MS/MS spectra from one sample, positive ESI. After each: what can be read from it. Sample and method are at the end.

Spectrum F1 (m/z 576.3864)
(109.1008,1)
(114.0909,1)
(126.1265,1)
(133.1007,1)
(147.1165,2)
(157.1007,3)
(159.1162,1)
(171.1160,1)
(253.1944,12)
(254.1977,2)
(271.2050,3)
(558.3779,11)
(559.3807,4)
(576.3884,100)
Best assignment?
[M+H]+ of C33H53NO7; a weak lead is 3beta-{O-glucopyranosyloxy}-22alphaN-spirosol-5-ene, CC1CCC2(NC1)OC1CC3C4CC=C5CC(OC6OC(CO)C(O)C(O)C6O)CCC5(C)C4CCC3(C)C1C2C or something close to it. Likely class: Steroids and steroid derivatives. Elutes at 3.0 min.
Candidates for C33H53NO7 [M+H]+, with the chance of each: 3beta-{O-glucopyranosyloxy}-22alphaN-spirosol-5-ene, CC1CCC2(NC1)OC1CC3C4CC=C5CC(OC6OC(CO)C(O)C(O)C6O)CCC5(C)C4CCC3(C)C1C2C (0.57); something else (0.43)
Fragment ions: m/z 576.3884 C33H54NO7+ precursor; m/z 558.3779 C33H52NO6+ (loss of H2O); m/z 271.2050 C19H27O+; m/z 253.1944 C19H25+; m/z 171.1160 C13H15+; m/z 159.1162 C12H15+; m/z 157.1007 C12H13+; m/z 147.1165 C11H15+; m/z 133.1007 C10H13+; m/z 126.1265 C8H16N+; m/z 114.0909 C6H12NO+; m/z 109.1008 C8H13+

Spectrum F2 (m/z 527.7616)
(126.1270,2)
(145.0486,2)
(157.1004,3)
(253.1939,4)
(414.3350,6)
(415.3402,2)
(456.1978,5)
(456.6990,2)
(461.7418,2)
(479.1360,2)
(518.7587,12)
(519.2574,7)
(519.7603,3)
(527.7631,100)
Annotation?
Small ions: 157.1004 C12H13+, 126.1270 C8H16N+. Elutes at 3.0 min.

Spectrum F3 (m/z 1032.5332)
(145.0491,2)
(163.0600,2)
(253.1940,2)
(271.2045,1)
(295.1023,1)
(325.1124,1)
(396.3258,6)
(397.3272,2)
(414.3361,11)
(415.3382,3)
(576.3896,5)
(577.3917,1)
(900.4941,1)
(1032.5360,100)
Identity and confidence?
[M+H]+ of C50H81NO21; a weak lead is CC1CC(O)C2C(C)C3C(CC4C5CC=C6CC(OC7OC(CO)C(OC8OC(CO)C(O)C(OC9OCC(O)C(O)C9O)C8OC8OC(CO)C(O)C(O)C8O)C(O)C7O)CCC6(C)C5CCC43C)N2C1 or something close to it. Likely class: Steroids and steroid derivatives. Elutes at 3.0 min.
Candidates for C50H81NO21 [M+H]+, with the chance of each: Dehydrotomatine, CC1CCC2(NC1)OC1CC3C4CC=C5CC(OC6OC(CO)C(OC7OC(CO)C(O)C(OC8OCC(O)C(O)C8O)C7OC7OC(CO)C(O)C(O)C7O)C(O)C6O)CCC5(C)C4CCC3(C)C1C2C (0.29); CC1CCC2(C)C(=NC1)OC1CC3C4CCC5CC(OC6OC(CO)C(OC7OC(CO)C(O)C(OC8OCC(O)C(O)C8O)C7OC7OC(CO)C(O)C(O)C7O)C(O)C6O)CCC5(C)C4CCC3(C)C12 (0.09); CC1CC(O)C2C(C)C3C(CC4C5CC=C6CC(OC7OC(CO)C(OC8OC(CO)C(O)C(OC9OCC(O)C(O)C9O)C8OC8OC(CO)C(O)C(O)C8O)C(O)C7O)CCC6(C)C5CCC43C)N2C1 (0.06); something else (0.56)
Fragment ions: m/z 1032.5360 C50H82NO21+ precursor; m/z 900.4941 C45H74NO17+ (loss of C5H8O4); m/z 576.3896 C33H54NO7+; m/z 414.3361 C27H44NO2+; m/z 396.3258 C27H42NO+; m/z 325.1124 C12H21O10+; m/z 295.1023 C11H19O9+; m/z 271.2045 C19H27O+; m/z 253.1940 C19H25+; m/z 163.0600 C6H11O5+; m/z 145.0491 C6H9O4+

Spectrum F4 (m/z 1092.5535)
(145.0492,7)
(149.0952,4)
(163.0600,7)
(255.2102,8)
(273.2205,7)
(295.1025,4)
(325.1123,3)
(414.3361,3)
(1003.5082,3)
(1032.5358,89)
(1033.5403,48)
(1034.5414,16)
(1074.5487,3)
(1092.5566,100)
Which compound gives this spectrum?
Best ion formula, uncertain: C52H86NO23+. Elutes at 3.1 min.
Candidates for C52H85NO23 [M+H]+, with the chance of each: CC(=O)OC1CC(C)CNC12OC1CC3C4CCC5CC(OC6OC(CO)C(OC7OC(CO)C(O)C(OC8OCC(O)C(O)C8O)C7OC7OC(CO)C(O)C(O)C7O)C(O)C6O)CCC5(C)C4CCC3(C)C1C2C (0.40); something else (0.60)
Fragment ions: m/z 1092.5566 C52H86NO23+ precursor; m/z 1033.5403 C50H83NO21+•; m/z 1032.5358 C50H82NO21+ (loss of C2H4O2); m/z 273.2205 C19H29O+; m/z 255.2102 C19H27+; m/z 163.0600 C6H11O5+; m/z 149.0952 C10H13O+; m/z 145.0492 C6H9O4+

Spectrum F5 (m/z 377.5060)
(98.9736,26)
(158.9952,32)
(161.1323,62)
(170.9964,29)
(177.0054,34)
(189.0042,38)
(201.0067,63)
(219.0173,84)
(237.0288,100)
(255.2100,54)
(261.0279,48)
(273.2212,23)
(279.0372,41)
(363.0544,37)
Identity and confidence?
Small ions: 161.1323 C12H17+. Elutes at 3.1 min.

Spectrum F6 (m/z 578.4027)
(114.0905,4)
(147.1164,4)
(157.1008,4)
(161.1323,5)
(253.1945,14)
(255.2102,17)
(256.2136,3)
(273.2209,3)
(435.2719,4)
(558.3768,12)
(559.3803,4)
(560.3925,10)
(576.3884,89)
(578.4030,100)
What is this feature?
The ion is C33H56NO7+. Elutes at 3.1 min.

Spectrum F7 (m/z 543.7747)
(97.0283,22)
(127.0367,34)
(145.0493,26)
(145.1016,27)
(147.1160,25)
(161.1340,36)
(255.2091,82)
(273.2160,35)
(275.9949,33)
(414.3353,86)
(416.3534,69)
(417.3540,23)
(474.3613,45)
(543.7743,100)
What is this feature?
Small ions: 147.1160 C11H15+, 145.1016 C11H13+, 97.0283 C5H5O2+. Elutes at 3.1 min.

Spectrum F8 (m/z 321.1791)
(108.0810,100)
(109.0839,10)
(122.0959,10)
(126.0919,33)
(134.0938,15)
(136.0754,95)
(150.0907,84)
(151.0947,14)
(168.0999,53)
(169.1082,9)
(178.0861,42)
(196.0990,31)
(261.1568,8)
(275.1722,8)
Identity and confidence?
Likely formula C17H24N2O4 ([M+H]+, ion C17H25N2O4+). Elutes at 3.1 min.
Fragment ions: m/z 178.0861 C10H12NO2+ (loss of C7H13NO2); m/z 150.0907 C9H12NO+ (loss of C8H13NO3); m/z 136.0754 C8H10NO+ (loss of C9H15NO3); m/z 126.0919 C7H12NO+ (loss of C10H13NO3); m/z 122.0959 C8H12N+ (loss of C9H13NO4); m/z 108.0810 C7H10N+

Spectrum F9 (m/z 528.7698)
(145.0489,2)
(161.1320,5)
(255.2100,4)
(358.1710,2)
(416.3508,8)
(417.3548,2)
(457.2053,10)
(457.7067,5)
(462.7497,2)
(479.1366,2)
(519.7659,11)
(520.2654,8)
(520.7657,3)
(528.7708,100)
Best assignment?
Small ions: 161.1320 C12H17+. Elutes at 3.2 min.

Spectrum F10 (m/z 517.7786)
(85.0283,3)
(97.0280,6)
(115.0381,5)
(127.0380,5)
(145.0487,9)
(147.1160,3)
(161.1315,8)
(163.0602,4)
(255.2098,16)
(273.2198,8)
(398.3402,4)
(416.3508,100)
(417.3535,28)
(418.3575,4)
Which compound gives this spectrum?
Small ions: 161.1315 C12H17+, 115.0381 C5H7O3+. Elutes at 3.2 min.

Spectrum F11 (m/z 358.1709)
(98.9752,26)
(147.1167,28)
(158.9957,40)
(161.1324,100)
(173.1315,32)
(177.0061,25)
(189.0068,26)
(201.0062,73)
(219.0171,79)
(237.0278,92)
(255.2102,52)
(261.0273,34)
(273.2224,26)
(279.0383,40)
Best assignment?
Reads as calcium adduct ion (CaC10H30N4O7+). Elutes at 3.2 min.

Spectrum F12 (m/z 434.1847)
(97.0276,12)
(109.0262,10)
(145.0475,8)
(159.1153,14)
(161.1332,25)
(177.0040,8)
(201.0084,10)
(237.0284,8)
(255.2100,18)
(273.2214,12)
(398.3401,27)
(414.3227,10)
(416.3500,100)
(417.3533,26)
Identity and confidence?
Unknown. Elutes at 3.2 min.

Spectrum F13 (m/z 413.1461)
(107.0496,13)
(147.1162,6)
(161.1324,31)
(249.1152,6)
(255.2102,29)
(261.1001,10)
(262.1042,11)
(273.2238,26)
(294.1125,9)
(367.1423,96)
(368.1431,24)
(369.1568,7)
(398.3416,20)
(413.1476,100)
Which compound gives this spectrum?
Best ion formula, uncertain: C25H21N2O4+. A better scan would help confirm this. Elutes at 3.3 min.

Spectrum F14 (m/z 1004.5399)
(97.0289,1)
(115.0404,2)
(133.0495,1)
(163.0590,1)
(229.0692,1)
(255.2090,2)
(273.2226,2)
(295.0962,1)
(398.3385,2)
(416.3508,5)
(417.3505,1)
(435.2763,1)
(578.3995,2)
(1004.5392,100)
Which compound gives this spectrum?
Likely formula C49H81NO20 ([M+H]+, ion C49H82NO20+). Likely class: Steroids and steroid derivatives. A better scan would help confirm this. Elutes at 3.3 min.
Fragment ions: m/z 1004.5392 C49H82NO20+ precursor; m/z 435.2763 C28H37NO3+•; m/z 417.3505 C31H45+; m/z 416.3508 C27H46NO2+; m/z 295.0962 C18H15O4+; m/z 255.2090 C19H27+; m/z 229.0692 C10H13O6+; m/z 163.0590 C6H11O5+; m/z 133.0495 C5H9O4+; m/z 115.0404 C8H5N+•; m/z 97.0289 C5H5O2+

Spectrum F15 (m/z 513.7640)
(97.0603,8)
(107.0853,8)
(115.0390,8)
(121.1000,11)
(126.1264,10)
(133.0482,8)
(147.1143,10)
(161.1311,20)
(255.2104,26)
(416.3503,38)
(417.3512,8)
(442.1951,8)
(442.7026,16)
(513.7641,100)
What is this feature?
Small ions: 161.1311 C12H17+, 121.1000 C9H13+, 115.0390 C5H7O3+, 107.0853 C8H11+. Elutes at 3.3 min.

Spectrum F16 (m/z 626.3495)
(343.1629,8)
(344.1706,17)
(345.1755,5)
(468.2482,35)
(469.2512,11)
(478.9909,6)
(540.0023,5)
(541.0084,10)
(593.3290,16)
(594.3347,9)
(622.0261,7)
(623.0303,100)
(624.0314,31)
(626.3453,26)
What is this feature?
Best ion formula, uncertain: C32H52NO11+. A better scan would help confirm this. Much of the strong signal is not assigned to this ion. Elutes at 3.3 min.

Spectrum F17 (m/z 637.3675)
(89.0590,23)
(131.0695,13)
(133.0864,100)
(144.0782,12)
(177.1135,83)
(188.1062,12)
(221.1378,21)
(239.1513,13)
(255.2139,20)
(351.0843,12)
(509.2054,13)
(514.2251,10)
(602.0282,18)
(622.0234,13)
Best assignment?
Small ions: 133.0864 C6H13O3+, 89.0590 C4H9O2+. Possible markers: 133.0864 (polyethylene glycol unit), 89.0590 (polyethylene glycol unit). Elutes at 3.4 min.

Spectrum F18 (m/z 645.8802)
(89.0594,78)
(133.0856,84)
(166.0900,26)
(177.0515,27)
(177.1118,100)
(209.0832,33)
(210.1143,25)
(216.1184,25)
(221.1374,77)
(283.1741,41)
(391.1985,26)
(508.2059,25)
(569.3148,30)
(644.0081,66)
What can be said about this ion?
Small ions: 133.0856 C6H13O3+, 89.0594 C4H9O2+. Possible markers: 133.0856 (polyethylene glycol unit), 89.0594 (polyethylene glycol unit). Elutes at 3.4 min.

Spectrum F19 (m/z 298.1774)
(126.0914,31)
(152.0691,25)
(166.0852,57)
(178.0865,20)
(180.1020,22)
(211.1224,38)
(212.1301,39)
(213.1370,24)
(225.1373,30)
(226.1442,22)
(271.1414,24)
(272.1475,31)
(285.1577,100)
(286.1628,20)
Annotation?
Small ions: 126.0914 C7H12NO+. Elutes at 3.4 min.

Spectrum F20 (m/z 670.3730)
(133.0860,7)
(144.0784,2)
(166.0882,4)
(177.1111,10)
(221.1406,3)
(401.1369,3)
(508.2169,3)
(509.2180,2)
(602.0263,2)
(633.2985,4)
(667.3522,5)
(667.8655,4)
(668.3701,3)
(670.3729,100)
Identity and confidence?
Best ion formula, uncertain: C32H57NNaO12+. Another ion of the same compound would help confirm this. Elutes at 3.4 min.

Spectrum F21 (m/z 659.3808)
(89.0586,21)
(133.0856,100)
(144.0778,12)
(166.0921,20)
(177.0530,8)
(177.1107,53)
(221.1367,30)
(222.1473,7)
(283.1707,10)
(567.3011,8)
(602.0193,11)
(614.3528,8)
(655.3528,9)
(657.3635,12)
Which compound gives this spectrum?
Small ions: 133.0856 C6H13O3+, 89.0586 C4H9O2+. Possible markers: 133.0856 (polyethylene glycol unit), 89.0586 (polyethylene glycol unit). Elutes at 3.4 min.

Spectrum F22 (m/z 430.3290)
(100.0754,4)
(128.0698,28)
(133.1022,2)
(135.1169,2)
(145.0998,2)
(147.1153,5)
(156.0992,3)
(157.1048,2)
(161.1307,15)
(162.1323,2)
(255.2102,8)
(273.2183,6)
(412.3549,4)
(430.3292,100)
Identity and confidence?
Best ion formula, uncertain: C27H44NO3+. A better scan would help confirm this. Elutes at 3.4 min.
Fragment ions: m/z 430.3292 C27H44NO3+ precursor; m/z 255.2102 C19H27+ (loss of C8H17NO3); m/z 145.0998 C11H13+; m/z 135.1169 C10H15+; m/z 128.0698 C6H10NO2+; m/z 100.0754 C5H10NO+

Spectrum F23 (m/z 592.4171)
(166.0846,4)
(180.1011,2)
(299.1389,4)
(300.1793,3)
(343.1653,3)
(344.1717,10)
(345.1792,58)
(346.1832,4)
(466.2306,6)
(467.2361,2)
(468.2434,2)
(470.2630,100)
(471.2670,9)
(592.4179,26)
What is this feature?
Best ion formula, uncertain: C34H58NO7+. A better scan would help confirm this. Much of the strong signal is not assigned to this ion. Elutes at 3.4 min.

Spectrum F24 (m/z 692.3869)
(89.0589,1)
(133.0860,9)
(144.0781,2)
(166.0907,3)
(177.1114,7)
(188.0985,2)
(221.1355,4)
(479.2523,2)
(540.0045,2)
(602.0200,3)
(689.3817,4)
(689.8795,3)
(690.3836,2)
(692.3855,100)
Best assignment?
Small ions: 133.0860 C6H13O3+, 89.0589 C4H9O2+. Possible markers: 133.0860 (polyethylene glycol unit). Elutes at 3.4 min.

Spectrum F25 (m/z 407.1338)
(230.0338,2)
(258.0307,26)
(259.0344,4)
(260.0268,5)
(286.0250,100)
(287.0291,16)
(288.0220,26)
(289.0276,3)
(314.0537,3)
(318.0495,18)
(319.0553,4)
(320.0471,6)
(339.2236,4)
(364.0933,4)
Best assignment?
[M+H]+ of C20H23ClN2O5: Amlodipine metabolite M9, CCOC(=O)c1c(COCCN)nc(C)c(C(=O)OC)c1-c1ccccc1Cl. Much of the strong signal is not assigned to this ion. Elutes at 3.4 min.

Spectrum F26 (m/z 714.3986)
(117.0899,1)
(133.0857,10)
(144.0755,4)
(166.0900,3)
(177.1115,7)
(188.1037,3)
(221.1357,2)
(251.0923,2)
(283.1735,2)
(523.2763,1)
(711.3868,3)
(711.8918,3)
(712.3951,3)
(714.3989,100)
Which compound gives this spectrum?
Small ions: 144.0755 C5H10N3O2+, 133.0857 C6H13O3+. Possible markers: 133.0857 (polyethylene glycol unit). Elutes at 3.5 min.

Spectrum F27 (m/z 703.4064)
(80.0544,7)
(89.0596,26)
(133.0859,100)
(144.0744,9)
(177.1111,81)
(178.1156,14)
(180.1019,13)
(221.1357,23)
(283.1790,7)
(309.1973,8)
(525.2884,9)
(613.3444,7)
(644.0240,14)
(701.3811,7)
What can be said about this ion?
Small ions: 133.0859 C6H13O3+, 89.0596 C4H9O2+. Possible markers: 133.0859 (polyethylene glycol unit), 89.0596 (polyethylene glycol unit). Elutes at 3.5 min.

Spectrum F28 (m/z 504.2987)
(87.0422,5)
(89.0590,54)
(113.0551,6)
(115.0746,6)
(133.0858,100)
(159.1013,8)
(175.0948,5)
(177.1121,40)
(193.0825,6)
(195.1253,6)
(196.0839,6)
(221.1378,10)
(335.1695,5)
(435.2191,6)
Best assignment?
Likely formula C21H42O12 ([M+NH4]+, ion C21H46NO12+). Elutes at 3.6 min.
Candidates for C21H42O12 [M+NH4]+, with the chance of each: COC(=O)COCCOCCOCCOCCOCCOCCOCCOCCOCCO (0.28); O=C(O)CCOCCOCCOCCOCCOCCOCCOCCOCCOCCO (0.23); something else (0.49)
Fragment ions: m/z 221.1378 C10H21O5+; m/z 177.1121 C8H17O4+; m/z 159.1013 C8H15O3+; m/z 133.0858 C6H13O3+; m/z 115.0746 C6H11O2+; m/z 89.0590 C4H9O2+

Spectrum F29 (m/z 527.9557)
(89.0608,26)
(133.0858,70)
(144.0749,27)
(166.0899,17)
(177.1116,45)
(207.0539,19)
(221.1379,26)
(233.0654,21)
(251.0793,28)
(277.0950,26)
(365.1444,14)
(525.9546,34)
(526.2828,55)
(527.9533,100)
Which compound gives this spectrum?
Small ions: 133.0858 C6H13O3+. Possible markers: 133.0858 (polyethylene glycol unit). Elutes at 3.6 min.

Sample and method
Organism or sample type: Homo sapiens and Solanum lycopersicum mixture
Mass spectrometer: maXis
Preparation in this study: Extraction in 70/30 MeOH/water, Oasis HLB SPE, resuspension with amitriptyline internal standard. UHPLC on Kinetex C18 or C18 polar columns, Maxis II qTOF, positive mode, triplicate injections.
Serum percent: 20
Extract: 70/30 methanol/water, SPE Oasis HLB
Material: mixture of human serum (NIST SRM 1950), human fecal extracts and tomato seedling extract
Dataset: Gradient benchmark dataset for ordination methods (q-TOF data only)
